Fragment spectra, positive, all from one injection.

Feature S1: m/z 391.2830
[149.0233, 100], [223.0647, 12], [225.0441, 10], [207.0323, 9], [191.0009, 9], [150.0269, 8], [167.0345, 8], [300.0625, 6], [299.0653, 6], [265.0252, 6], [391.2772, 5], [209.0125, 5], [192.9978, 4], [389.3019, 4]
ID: Ion formula probably C24H39O4+. Likely class: Benzene and substituted derivatives. Estimated probability 0.69. Elutes at 8.0 min.
Annotated peaks: 167.0345 C8H7O4+; 149.0233 C8H5O3+

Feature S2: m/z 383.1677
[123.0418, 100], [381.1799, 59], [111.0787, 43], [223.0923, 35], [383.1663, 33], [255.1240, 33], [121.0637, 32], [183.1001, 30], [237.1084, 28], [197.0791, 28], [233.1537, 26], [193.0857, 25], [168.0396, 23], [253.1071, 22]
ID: Losses from the precursor: C6H10O4 to 237.1084. No confident formula. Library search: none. Elutes at 7.3 min.

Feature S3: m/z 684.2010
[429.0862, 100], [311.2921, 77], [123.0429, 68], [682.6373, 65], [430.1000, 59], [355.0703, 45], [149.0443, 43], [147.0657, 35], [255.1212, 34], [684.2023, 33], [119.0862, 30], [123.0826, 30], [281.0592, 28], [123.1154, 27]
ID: Fragments with one fitting formula: 119.0862 C9H11+. No confident formula. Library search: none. Elutes at 9.6 min.

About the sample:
Organism: Gordonibacter pamelaeae
Acquired on: maXis
Preparation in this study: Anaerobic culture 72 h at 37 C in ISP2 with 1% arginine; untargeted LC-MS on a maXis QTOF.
Method: maXis
Strain: 3C
Setting: anaerobic, 37 C
Time: 72 h
Medium: ISP2 with 1% arginine
Title: UCSF E lenta cultures of 30 isolates
